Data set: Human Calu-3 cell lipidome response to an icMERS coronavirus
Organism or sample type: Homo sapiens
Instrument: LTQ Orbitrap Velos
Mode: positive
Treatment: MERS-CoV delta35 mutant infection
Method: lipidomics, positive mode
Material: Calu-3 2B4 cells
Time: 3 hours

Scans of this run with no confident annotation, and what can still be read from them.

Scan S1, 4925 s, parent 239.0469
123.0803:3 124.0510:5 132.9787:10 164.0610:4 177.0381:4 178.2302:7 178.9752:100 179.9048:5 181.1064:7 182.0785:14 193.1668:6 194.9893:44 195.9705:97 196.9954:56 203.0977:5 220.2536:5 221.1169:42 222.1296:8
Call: Likely inorganic or metal-containing ion. A better scan would help confirm this.

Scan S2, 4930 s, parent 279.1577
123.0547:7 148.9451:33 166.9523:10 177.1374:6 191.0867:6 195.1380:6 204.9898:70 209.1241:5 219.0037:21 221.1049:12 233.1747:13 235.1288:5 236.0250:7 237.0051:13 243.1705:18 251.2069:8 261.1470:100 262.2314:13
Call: Ion formula probably C16H23O4+. Much of the strong signal is not assigned to this ion.

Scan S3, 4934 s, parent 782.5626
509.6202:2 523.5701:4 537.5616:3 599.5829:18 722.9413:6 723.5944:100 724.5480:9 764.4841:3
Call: Ion formula C42H82NNaO8P+; adduct and structure open. A better scan would help confirm this.

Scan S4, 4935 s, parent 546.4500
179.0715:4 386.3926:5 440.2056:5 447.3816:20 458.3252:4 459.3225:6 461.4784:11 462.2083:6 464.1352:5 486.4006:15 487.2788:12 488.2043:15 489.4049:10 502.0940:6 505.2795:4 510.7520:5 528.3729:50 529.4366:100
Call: Ion formula probably C34H60NO4+. A better scan would help confirm this. Much of the strong signal is not assigned to this ion.

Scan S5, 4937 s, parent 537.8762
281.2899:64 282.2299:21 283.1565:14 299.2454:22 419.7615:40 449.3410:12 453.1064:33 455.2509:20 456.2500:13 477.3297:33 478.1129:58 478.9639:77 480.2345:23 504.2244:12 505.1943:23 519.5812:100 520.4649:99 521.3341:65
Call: Likely inorganic or metal-containing ion. A better scan would help confirm this.

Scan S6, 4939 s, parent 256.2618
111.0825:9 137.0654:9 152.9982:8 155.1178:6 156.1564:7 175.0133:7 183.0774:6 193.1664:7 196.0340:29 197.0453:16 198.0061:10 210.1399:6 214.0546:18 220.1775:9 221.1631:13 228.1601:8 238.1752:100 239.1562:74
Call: Ion formula probably C16H34NO+. Much of the strong signal is not assigned to this ion.

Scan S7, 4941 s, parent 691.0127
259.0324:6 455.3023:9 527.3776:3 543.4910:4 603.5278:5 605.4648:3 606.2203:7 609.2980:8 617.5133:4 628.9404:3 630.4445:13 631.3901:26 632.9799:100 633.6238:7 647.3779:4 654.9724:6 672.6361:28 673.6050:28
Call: Likely inorganic or metal-containing ion. A better scan would help confirm this.

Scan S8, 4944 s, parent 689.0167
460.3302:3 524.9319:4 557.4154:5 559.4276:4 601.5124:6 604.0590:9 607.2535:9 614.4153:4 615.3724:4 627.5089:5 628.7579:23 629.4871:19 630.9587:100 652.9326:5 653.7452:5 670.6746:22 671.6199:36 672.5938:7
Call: Likely inorganic or metal-containing ion. A better scan would help confirm this.
